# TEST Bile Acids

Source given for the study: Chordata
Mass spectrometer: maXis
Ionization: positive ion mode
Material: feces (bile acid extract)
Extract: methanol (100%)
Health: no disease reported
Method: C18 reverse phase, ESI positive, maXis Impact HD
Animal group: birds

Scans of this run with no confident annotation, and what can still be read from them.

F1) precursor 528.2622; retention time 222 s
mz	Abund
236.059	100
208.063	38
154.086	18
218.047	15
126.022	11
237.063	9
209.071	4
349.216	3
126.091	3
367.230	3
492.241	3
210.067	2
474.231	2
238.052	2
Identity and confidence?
C26H42NO8S+; most likely C26H41NO8S as [M+H]+. No structure assigned. This ion alone may not settle the call. Estimated probability 0.79.
Peak assignments: 126.022 = C2H8NO3S+; 154.086 = C8H12NO2+; 208.063 = C7H14NO4S+; 236.059 = C8H14NO5S+

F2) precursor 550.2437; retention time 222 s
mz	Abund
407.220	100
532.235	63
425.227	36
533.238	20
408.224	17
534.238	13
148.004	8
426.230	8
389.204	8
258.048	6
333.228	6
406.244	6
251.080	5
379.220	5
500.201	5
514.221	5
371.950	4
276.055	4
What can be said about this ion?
C26H41NNaO8S+; most likely C26H41NO8S as [M+Na]+. No structure assigned. Estimated probability 0.80.
Peak assignments: 333.228 = C17H33O6+; 406.244 = C19H36NO8+; 532.235 = C26H39NNaO7S+ (loss of H2O)

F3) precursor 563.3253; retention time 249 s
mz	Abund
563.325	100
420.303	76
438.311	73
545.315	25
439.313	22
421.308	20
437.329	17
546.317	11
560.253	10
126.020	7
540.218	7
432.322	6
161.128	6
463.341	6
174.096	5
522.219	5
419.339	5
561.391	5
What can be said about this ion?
Neutral losses: H2O to 545.315. Fragments with one fitting formula: 161.128 C7H17N2O2+.

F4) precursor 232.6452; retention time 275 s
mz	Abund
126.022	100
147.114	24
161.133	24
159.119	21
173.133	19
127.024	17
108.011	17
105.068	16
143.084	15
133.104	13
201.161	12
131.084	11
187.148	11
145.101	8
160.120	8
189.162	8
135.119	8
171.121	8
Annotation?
No annotation.

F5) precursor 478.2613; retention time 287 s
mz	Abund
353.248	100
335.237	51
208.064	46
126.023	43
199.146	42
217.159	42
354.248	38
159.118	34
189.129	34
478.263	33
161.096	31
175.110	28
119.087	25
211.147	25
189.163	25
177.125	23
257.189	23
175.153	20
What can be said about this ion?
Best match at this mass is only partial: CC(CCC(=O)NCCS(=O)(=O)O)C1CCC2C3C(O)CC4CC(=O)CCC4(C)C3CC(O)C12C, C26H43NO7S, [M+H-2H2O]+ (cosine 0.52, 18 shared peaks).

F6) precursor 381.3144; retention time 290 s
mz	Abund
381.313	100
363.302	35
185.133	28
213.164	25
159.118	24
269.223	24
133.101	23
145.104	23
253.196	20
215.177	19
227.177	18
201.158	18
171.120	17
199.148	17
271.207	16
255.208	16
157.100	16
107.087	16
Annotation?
Tentative composition C27H41O+. May be an in-source fragment.

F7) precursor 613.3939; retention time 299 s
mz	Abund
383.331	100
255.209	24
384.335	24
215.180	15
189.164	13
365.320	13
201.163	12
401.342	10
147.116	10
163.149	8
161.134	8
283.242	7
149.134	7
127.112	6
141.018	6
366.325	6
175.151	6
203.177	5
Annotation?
C33H57O10+; most likely C33H56O10 as [M+H]+. No structure assigned. Estimated probability 0.87.
Peak assignments: 127.112 = C8H15O+; 141.018 = C6H5O4+; 147.116 = C11H15+; 163.149 = C12H19+; 189.164 = C14H21+; 201.163 = C15H21+; 215.180 = C16H23+; 283.242 = C21H31+; 383.331 = C27H43O+; 401.342 = C27H45O2+

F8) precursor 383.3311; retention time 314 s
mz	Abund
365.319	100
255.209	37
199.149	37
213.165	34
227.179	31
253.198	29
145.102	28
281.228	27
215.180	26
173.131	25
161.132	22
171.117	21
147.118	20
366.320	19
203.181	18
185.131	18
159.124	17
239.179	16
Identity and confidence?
Tentative composition C27H43O+. May be an in-source fragment. Estimated probability 0.89.
Peak assignments: 145.102 = C11H13+; 161.132 = C12H17+; 171.117 = C13H15+; 199.149 = C15H19+; 213.165 = C16H21+; 215.180 = C16H23+; 227.179 = C17H23+; 239.179 = C18H23+; 365.319 = C27H41+ (loss of H2O)
